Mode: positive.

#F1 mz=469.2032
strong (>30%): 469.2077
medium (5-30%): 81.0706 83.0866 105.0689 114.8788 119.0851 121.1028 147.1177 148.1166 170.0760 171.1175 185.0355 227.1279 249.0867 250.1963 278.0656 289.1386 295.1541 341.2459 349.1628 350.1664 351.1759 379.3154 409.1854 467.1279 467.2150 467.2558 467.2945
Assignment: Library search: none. No formula scored well. Mass differences fit C6H12O6 to 289.1386. Low-mass fragments fit 119.0851 C9H11+. Eluted at 4.8 min.

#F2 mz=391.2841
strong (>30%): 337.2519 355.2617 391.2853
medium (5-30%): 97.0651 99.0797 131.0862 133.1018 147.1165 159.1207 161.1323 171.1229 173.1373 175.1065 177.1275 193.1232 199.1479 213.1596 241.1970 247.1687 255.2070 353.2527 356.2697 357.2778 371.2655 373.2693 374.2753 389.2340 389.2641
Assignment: Composition C24H39O4+; not identified further. Eluted at 4.9 min.

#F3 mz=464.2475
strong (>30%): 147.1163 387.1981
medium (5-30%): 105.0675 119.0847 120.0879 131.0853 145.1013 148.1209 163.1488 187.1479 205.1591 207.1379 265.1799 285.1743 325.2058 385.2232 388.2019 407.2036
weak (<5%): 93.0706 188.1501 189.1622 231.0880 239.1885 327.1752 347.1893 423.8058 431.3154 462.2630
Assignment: Ion formula probably C21H38NO10+. Eluted at 4.9 min.
Annotated peaks: m/z 119.0847 C9H11+; m/z 131.0853 C10H11+; m/z 145.1013 C11H13+; m/z 147.1163 C11H15+; m/z 163.1488 C12H19+; m/z 187.1479 C14H19+; m/z 205.1591 C14H21O+; m/z 207.1379 C13H19O2+; m/z 265.1799 C16H25O3+

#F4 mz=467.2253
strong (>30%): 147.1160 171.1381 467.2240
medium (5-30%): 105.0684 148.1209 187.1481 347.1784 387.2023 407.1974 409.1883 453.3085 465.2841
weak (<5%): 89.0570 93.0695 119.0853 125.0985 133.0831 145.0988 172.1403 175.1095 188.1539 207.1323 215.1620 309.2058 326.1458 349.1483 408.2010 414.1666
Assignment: Ion formula probably C22H36NaO9+. This scan alone may not settle the call. Eluted at 4.9 min.
Annotated peaks: m/z 119.0853 C9H11+; m/z 147.1160 C11H15+; m/z 171.1381 C10H19O2+; m/z 175.1095 C10H16NaO+; m/z 187.1481 C14H19+; m/z 467.2240 precursor

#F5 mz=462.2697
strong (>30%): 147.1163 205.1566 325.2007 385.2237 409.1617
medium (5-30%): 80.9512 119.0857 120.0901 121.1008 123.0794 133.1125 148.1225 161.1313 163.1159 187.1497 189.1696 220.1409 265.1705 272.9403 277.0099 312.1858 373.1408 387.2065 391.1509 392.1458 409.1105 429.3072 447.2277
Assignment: Ion formula probably C22H40NO9+. Some main peaks are unassigned, so the spectrum may be mixed. Eluted at 4.9 min.

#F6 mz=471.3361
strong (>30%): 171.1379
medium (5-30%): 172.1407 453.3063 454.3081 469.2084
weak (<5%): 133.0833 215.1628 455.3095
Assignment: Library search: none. Candidate ion formulas, none certain: C24H47N4O3S+ (score 0.29, explains 38%). Low-mass fragments fit 171.1379 C10H19O2+. Eluted at 4.9 min.

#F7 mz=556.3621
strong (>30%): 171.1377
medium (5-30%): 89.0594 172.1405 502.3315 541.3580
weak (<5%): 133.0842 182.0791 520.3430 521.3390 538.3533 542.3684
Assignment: Composition C33H50NO6+; not identified further. This scan alone may not settle the call. Eluted at 4.9 min.
Annotated peaks: m/z 171.1377 C10H19O2+; m/z 502.3315 C33H44NO3+ (3 H2O lost)

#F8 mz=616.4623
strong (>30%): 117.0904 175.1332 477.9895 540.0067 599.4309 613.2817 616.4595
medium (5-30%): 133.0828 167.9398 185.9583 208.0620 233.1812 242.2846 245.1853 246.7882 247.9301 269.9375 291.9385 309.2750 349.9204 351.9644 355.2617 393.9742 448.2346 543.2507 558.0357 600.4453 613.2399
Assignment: Composition C30H66NO11+; not identified further. This scan alone may not settle the call. Some main peaks are unassigned, so the spectrum may be mixed. Eluted at 5.0 min.

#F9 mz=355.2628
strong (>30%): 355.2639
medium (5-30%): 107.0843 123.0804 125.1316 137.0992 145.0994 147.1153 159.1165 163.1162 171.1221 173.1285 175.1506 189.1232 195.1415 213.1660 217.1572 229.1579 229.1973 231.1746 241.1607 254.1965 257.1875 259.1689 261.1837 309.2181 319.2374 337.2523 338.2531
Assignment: Ion formula probably C24H35O2+. May be an in-source fragment. Eluted at 5.0 min.

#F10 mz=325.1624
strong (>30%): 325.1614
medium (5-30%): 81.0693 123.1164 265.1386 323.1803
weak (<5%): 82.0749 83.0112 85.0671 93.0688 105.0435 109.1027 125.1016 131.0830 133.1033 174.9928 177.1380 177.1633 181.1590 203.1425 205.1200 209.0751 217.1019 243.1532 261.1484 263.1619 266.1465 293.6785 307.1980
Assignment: Ion formula probably C15H26NaO6+. This scan alone may not settle the call. Eluted at 5.0 min.
Annotated peaks: m/z 81.0693 C6H9+; m/z 83.0112 C2H4NaO2+; m/z 123.1164 C9H15+; m/z 177.1633 C13H21+; m/z 181.1590 C12H21O+; m/z 203.1425 C14H19O+; m/z 205.1200 C11H18NaO2+; m/z 263.1619 C14H24NaO3+ (CH2O3 lost); m/z 325.1614 precursor

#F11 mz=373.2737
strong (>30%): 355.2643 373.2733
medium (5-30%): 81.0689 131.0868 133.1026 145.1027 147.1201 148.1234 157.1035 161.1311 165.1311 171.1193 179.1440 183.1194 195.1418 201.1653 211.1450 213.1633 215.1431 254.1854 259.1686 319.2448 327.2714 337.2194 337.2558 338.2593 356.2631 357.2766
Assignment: Composition C24H37O3+; not identified further. May be an in-source fragment. Eluted at 5.0 min.

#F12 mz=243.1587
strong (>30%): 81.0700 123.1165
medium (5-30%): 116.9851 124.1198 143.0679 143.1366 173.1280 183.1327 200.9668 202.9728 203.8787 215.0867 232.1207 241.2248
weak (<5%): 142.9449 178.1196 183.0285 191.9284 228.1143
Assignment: C13H23O4+; most likely C13H22O4 as [M+H]+. No structure assigned. This scan alone may not settle the call. Eluted at 5.0 min.
Annotated peaks: m/z 81.0700 C6H9+; m/z 123.1165 C9H15+

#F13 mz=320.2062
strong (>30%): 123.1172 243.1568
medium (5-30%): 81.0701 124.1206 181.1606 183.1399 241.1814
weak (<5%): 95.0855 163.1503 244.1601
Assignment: C15H30NO6+; most likely C15H26O6 as [M+NH4]+. No structure assigned. This scan alone may not settle the call. Eluted at 5.0 min.
Annotated peaks: m/z 81.0701 C6H9+; m/z 123.1172 C9H15+

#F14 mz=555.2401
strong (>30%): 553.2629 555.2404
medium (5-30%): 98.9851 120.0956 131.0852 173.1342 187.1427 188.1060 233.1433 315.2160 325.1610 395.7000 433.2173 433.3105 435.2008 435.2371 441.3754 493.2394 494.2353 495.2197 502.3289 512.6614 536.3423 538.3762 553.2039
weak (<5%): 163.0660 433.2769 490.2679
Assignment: Ion formula probably C25H40NaO12+. This scan alone may not settle the call. Eluted at 5.0 min.

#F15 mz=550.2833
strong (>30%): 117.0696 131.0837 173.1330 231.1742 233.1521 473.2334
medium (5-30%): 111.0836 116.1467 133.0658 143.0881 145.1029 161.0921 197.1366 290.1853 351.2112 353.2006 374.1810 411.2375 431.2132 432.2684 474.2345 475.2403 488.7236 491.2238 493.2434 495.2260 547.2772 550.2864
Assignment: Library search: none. No formula scored well. Low-mass fragments fit 161.0921 C6H13N2O3+, 117.0696 C9H9+. Eluted at 5.0 min.

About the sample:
Species: Homo sapiens
MS platform: maXis
Preparation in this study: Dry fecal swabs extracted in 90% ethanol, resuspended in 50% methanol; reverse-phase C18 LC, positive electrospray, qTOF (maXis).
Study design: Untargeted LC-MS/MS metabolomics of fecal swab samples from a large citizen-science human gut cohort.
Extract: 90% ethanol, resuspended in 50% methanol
Clinical group: unhealthy (not otherwise specified)
Material: feces
Study: AmericanGut3K dataset
